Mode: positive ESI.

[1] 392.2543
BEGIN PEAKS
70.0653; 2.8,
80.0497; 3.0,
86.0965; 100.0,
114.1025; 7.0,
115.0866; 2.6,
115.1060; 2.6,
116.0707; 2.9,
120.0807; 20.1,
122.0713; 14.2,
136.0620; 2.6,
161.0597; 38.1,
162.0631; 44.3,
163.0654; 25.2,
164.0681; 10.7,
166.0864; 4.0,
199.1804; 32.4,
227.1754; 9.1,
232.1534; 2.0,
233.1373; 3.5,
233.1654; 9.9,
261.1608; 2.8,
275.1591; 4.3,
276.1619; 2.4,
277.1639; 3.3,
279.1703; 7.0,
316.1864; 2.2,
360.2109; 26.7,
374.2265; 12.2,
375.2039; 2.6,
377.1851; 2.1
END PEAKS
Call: Best ion formula, uncertain: C21H34N3O4+. RT 201 s.
Ranked candidates for C21H33N3O4 [M+H]+: Leu-Leu-Phe, CC(C)CC(N)C(=O)NC(CC(C)C)C(=O)NC(Cc1ccccc1)C(=O)O, p=0.22; Leu-Ile-Phe, CCC(C)C(NC(=O)C(N)CC(C)C)C(=O)NC(Cc1ccccc1)C(=O)O, p=0.08; Leu-Phe-Leu, CC(C)CC(N)C(=O)NC(Cc1ccccc1)C(=O)NC(CC(C)C)C(=O)O, p=0.06; Ile-Leu-Phe, CCC(C)C(N)C(=O)NC(CC(C)C)C(=O)NC(Cc1ccccc1)C(=O)O, p=0.05; Ile-Ile-Phe, CCC(C)C(N)C(=O)NC(C(=O)NC(Cc1ccccc1)C(=O)O)C(C)CC, p=0.04; other, p=0.55

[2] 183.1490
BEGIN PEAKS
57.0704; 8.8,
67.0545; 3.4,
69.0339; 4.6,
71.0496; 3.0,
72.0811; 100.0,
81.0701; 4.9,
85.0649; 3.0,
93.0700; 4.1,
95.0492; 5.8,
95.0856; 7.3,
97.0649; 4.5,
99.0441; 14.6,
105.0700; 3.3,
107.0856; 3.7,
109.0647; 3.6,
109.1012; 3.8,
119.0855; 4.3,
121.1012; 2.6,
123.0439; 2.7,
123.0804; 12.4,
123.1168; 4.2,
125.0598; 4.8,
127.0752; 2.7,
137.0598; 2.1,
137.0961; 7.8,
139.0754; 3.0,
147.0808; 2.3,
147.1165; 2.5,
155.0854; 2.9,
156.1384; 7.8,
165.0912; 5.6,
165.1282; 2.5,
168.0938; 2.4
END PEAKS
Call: C10H19N2O+; most likely C10H18N2O as [M+H]+. No structure assigned. RT 203 s.

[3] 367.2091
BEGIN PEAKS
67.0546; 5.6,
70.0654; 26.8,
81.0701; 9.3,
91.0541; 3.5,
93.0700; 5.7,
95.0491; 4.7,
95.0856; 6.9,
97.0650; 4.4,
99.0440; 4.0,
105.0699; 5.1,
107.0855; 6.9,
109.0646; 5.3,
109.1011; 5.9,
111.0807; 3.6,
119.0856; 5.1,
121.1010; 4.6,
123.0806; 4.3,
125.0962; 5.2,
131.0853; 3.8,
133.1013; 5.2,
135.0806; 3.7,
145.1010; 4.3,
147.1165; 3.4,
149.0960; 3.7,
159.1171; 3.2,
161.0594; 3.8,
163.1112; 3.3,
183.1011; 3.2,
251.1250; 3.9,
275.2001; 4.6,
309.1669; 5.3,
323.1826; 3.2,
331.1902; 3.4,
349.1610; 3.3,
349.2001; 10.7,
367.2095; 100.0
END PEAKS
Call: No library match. No formula scored well. By mass alone: 109.1011 C8H13+, 109.0646 C7H9O+, 107.0855 C8H11+, 95.0856 C7H11+, 93.0700 C7H9+, 81.0701 C6H9+, 70.0654 C4H8N+, 67.0546 C5H7+. RT 208 s.

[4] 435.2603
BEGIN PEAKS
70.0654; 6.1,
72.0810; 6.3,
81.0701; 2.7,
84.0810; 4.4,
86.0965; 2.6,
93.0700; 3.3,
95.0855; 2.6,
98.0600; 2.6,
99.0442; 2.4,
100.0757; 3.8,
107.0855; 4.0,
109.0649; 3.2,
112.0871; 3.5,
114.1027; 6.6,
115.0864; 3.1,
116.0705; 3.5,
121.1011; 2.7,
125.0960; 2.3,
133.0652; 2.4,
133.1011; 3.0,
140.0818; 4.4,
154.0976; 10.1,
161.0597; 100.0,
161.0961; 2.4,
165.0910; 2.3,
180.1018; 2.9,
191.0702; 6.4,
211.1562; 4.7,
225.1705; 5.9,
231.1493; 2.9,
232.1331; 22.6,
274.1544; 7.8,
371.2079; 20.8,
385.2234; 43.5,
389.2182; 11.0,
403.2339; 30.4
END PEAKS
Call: C22H35N4O5+; most likely C22H34N4O5 as [M+H]+. No structure assigned. RT 210 s.

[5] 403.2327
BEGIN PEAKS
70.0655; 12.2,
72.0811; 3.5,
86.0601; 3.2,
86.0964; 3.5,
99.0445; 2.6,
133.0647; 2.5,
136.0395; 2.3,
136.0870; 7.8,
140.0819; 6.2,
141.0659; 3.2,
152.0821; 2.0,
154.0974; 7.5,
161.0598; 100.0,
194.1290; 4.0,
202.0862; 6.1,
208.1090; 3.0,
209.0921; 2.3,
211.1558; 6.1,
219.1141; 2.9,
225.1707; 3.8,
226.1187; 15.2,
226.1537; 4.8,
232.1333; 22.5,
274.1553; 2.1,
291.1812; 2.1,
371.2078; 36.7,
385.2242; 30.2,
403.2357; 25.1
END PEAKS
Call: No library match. No formula scored well. By mass alone: 154.0974 C7H12N3O+, 140.0819 C6H10N3O+, 136.0870 C7H10N3+, 70.0655 C4H8N+. RT 210 s.

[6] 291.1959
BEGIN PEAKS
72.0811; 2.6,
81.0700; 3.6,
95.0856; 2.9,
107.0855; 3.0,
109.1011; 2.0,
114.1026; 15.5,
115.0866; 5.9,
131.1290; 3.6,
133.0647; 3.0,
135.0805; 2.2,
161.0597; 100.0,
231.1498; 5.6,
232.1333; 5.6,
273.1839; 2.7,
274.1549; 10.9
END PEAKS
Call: Likely Octinoxate, CCCCC(CC)COC(=O)C=Cc1ccc(OC)cc1 or a close isomer (C18H26O3, [M+H]+). RT 213 s.
Ranked candidates for C18H26O3 [M+H]+: Octinoxate, CCCCC(CC)COC(=O)C=Cc1ccc(OC)cc1, p=0.29; octyl 3-(4-methoxyphenyl)prop-2-enoate, CCCCCCCCOC(=O)C=Cc1ccc(OC)cc1, p=0.15; octan-2-yl (E)-3-(4-methoxyphenyl)prop-2-enoate, CCCCCCC(C)OC(=O)C=Cc1ccc(OC)cc1, p=0.04; other, p=0.52

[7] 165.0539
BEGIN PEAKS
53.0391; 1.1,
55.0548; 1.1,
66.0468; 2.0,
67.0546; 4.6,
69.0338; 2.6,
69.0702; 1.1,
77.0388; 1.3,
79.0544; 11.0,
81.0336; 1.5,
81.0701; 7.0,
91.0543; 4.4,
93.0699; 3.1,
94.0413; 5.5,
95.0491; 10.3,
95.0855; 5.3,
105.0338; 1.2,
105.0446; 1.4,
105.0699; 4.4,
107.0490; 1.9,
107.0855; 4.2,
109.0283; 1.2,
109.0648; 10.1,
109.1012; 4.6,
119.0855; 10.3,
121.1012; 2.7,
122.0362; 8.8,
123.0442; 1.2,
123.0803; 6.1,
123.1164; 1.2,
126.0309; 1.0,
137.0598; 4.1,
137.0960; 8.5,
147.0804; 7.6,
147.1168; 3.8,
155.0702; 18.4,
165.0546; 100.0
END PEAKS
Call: The ion is C9H9O3+. RT 214 s.

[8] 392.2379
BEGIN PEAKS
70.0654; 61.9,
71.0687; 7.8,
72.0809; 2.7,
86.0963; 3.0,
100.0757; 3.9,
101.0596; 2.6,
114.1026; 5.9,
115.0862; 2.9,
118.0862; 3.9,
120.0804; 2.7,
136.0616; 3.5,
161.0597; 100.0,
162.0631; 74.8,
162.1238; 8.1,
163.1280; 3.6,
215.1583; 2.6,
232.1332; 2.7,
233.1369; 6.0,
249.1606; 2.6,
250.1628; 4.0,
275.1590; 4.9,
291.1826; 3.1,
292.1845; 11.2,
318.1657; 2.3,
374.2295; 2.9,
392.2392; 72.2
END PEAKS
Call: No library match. No formula scored well. By mass alone: 162.1238 C6H16N3O2+, 114.1026 C5H12N3+, 70.0654 C4H8N+. RT 215 s.

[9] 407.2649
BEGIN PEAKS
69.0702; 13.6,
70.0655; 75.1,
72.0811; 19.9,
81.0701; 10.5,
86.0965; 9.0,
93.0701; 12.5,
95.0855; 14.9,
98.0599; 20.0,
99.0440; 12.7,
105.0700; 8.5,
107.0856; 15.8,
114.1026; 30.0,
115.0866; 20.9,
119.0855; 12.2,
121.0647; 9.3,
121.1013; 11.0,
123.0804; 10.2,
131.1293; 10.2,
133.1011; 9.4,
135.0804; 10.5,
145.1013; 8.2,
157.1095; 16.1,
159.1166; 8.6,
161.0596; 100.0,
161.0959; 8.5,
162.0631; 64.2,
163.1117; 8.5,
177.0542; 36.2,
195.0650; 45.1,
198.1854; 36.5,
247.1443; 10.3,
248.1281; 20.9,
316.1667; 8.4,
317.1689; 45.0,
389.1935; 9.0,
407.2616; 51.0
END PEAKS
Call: Best ion formula, uncertain: C21H35N4O4+. A better scan would help confirm this. RT 215 s.
Ranked candidates for C21H34N4O4 [M+H]+: phenylalanylleucyllysine, CC(C)CC(NC(=O)C(N)Cc1ccccc1)C(=O)NC(CCCCN)C(=O)O, p=0.08; FIK, CCC(C)C(NC(=O)C(N)Cc1ccccc1)C(=O)NC(CCCCN)C(=O)O, p=0.06; other, p=0.86

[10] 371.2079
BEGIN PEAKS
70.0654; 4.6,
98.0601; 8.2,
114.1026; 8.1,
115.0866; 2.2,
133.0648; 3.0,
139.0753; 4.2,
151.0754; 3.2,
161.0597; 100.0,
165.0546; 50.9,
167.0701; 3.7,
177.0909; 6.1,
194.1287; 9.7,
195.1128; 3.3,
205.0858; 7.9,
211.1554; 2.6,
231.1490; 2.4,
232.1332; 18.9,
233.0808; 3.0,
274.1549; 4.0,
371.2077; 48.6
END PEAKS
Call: C20H27N4O3+; most likely C20H26N4O3 as [M+H]+. No structure assigned. Class: Cinnamic acids and derivatives. RT 216 s.

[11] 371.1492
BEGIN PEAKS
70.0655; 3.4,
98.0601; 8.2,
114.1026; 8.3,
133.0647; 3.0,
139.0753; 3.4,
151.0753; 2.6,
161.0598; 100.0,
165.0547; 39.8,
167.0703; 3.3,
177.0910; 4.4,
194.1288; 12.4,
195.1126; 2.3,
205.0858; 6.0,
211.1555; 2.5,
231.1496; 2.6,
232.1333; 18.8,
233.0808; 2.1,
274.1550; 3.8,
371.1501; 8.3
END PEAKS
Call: Best ion formula, uncertain: C21H23O6+. A better scan would help confirm this. RT 217 s.

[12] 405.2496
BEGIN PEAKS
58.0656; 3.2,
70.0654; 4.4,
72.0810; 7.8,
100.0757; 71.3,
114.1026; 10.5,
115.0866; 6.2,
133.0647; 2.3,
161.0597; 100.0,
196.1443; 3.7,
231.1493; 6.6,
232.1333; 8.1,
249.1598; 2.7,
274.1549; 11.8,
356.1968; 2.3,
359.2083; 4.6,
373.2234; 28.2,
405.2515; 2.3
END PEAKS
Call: Best ion formula, uncertain: C21H33N4O4+. RT 218 s.

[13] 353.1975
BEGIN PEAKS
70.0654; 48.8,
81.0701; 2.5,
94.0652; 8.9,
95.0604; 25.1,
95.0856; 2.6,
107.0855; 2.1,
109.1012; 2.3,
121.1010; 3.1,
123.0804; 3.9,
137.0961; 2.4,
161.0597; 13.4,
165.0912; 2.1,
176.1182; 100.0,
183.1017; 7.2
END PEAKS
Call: C20H25N4O2+; most likely C20H24N4O2 as [M+H]+. No structure assigned. RT 220 s.

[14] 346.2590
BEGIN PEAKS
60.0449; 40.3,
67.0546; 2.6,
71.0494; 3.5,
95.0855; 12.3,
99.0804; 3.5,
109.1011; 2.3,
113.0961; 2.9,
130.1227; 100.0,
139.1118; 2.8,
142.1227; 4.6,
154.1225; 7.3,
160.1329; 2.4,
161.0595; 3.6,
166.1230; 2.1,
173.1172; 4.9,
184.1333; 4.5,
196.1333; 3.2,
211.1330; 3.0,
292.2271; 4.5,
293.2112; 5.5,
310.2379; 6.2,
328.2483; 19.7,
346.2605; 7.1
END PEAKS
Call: C18H36NO5+; most likely C18H35NO5 as [M+H]+. No structure assigned. Class: Fatty Acyls. A better scan would help confirm this. RT 220 s.

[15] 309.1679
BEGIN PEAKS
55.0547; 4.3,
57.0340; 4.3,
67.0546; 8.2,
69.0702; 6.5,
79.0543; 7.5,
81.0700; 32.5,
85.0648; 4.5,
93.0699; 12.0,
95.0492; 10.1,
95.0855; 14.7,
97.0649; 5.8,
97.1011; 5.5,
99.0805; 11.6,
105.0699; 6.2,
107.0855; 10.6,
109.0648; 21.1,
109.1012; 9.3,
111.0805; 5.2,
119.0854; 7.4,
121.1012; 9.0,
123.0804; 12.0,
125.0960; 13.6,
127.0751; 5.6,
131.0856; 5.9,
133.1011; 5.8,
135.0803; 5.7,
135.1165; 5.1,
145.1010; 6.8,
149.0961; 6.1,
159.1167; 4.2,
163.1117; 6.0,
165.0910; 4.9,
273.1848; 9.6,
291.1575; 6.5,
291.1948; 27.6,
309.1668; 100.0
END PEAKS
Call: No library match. No formula scored well. Losses from the precursor: H2O to 291.1575. By mass alone: 125.0960 C8H13O+, 123.0804 C8H11O+, 109.0648 C7H9O+, 107.0855 C8H11+, 99.0805 C6H11O+, 95.0855 C7H11+, 93.0699 C7H9+, 81.0700 C6H9+. RT 224 s.

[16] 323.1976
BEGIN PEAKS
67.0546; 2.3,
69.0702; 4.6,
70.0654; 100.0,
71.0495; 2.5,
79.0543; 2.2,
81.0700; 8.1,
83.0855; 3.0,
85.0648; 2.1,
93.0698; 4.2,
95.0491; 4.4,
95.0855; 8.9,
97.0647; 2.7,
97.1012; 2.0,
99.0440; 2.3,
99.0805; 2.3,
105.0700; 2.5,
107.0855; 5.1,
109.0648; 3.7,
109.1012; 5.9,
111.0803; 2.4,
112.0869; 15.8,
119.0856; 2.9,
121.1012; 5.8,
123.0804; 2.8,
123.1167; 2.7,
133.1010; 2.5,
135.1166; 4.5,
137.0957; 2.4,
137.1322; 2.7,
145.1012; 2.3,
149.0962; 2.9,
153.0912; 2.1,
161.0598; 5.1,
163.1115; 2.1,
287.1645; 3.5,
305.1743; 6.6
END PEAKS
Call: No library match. No formula scored well. By mass alone: 112.0869 C5H10N3+, 109.1012 C8H13+, 107.0855 C8H11+, 95.0855 C7H11+, 81.0700 C6H9+, 70.0654 C4H8N+. RT 225 s.

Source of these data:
Source given for the study: environmental samples
Instrument: Q Exactive
Study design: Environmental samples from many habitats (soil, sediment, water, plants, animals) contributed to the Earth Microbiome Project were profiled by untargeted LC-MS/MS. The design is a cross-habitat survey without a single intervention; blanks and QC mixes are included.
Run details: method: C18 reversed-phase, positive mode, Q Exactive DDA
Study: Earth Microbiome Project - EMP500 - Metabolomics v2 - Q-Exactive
